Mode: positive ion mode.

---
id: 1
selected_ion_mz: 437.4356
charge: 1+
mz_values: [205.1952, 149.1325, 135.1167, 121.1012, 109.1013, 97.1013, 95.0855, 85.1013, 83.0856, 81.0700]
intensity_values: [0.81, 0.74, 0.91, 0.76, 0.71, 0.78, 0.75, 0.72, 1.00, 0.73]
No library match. Ranked ion formulas (unconfirmed): C29H57O2+ (96% of fragment height). If C29H57O2+: peaks explained: 205.1952 C15H25+, 149.1325 C11H17+, 109.1013 C8H13+, 97.1013 C7H13+, 95.0855 C7H11+, 85.1013 C6H13+, 83.0856 C6H11+, 81.0700 C6H9+. RT 594 s.

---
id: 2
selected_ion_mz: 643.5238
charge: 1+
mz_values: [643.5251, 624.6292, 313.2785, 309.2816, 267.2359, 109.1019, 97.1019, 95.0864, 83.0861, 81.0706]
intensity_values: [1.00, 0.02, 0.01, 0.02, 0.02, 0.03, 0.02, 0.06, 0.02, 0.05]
C39H72NaO5+; most likely C39H72O5 as [M+Na]+. No structure assigned. Class: Glycerolipids. This scan alone may not settle the call. RT 595 s.
Peak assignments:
- m/z 81.0706 C6H9+
- m/z 83.0861 C6H11+
- m/z 95.0864 C7H11+
- m/z 97.1019 C7H13+
- m/z 109.1019 C8H13+
- m/z 643.5251 C39H72NaO5+ precursor

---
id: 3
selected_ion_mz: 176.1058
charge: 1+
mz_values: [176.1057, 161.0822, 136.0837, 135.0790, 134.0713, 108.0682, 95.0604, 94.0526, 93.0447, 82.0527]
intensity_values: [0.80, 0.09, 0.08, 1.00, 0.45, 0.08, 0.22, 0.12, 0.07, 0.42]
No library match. Formula: undetermined. RT 595 s.

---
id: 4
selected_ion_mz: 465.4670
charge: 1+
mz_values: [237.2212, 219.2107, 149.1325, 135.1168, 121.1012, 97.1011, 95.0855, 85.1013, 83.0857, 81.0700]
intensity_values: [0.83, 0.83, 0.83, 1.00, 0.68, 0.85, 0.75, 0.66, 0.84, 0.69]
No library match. Ranked ion formulas (unconfirmed): C31H61O2+ (100% of fragment height). If C31H61O2+: fragment formulas: 237.2212 C16H29O+, 219.2107 C16H27+, 149.1325 C11H17+, 97.1011 C7H13+, 95.0855 C7H11+, 85.1013 C6H13+, 83.0857 C6H11+, 81.0700 C6H9+. RT 596 s.

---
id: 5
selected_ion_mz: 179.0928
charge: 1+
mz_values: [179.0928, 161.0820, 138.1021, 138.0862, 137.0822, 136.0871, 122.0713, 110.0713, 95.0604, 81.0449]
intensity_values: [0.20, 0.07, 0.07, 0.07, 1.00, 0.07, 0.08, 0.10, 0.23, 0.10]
C8H11N4O+; most likely C8H10N4O as [M+H]+. No structure assigned. RT 596 s.
Peak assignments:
- m/z 81.0449 C4H5N2+ (C4H6N2O lost)
- m/z 95.0604 C5H7N2+ (C3H4N2O lost)
- m/z 110.0713 C5H8N3+ (C3H3NO lost)
- m/z 122.0713 C6H8N3+ (C2H3NO lost)
- m/z 136.0871 C7H10N3+ (HNCO lost)
- m/z 137.0822 C6H9N4+ (C2H2O lost)
- m/z 161.0820 C8H9N4+ (H2O lost)
- m/z 179.0928 C8H11N4O+ precursor

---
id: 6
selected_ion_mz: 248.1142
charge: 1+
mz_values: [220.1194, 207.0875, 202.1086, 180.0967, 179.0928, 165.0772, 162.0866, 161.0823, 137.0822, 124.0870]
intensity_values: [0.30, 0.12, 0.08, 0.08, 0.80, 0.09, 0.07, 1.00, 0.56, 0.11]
Best ion formula, uncertain: C11H14N5O2+. RT 598 s.
Peak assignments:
- m/z 124.0870 C6H10N3+
- m/z 137.0822 C6H9N4+
- m/z 161.0823 C8H9N4+ (C3H5NO2 lost)
- m/z 165.0772 C7H9N4O+ (C4H5NO lost)
- m/z 179.0928 C8H11N4O+ (C3H3NO lost)
- m/z 202.1086 C10H12N5+ (CH2O2 lost)
- m/z 207.0875 C9H11N4O2+ (C2H3N lost)
- m/z 220.1194 C10H14N5O+ (CO lost)

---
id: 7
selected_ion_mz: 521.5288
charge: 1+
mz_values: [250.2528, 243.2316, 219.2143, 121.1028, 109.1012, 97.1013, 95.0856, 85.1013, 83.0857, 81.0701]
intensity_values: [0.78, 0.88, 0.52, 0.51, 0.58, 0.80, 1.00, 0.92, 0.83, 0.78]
Best ion formula, uncertain: C35H69O2+. RT 598 s.
Structure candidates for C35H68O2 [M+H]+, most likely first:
- CCCCCCCCCCC=CCCCCCCCCOC(=O)CCCCCCCCCCCCCC (in silico) 0.08
- heptadecyl (E)-octadec-9-enoate, CCCCCCCCC=CCCCCCCCC(=O)OCCCCCCCCCCCCCCCCC 0.05
- tridecyl (Z)-docos-13-enoate, CCCCCCCCC=CCCCCCCCCCCCC(=O)OCCCCCCCCCCCCC 0.05
- other 0.82
Peak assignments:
- m/z 81.0701 C6H9+
- m/z 83.0857 C6H11+
- m/z 85.1013 C6H13+
- m/z 95.0856 C7H11+
- m/z 97.1013 C7H13+
- m/z 109.1012 C8H13+
- m/z 243.2316 C15H31O2+

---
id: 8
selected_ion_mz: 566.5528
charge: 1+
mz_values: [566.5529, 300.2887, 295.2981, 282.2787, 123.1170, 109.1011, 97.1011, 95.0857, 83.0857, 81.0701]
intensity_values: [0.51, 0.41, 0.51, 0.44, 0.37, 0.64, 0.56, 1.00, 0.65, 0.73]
Best ion formula, uncertain: C36H72NO3+. This scan alone may not settle the call. RT 599 s.
Peak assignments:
- m/z 81.0701 C6H9+
- m/z 83.0857 C6H11+
- m/z 95.0857 C7H11+
- m/z 97.1011 C7H13+
- m/z 109.1011 C8H13+
- m/z 282.2787 C18H36NO+
- m/z 295.2981 C20H39O+
- m/z 300.2887 C18H38NO2+
- m/z 566.5529 C36H72NO3+ precursor

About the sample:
The study covers: Homo sapiens, Propionibacterium acnes
Acquired on: Q Exactive
Preparation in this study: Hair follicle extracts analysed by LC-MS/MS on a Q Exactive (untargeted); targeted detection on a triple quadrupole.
Material: hair follicle extract
Study: hair follicles propimycin detection
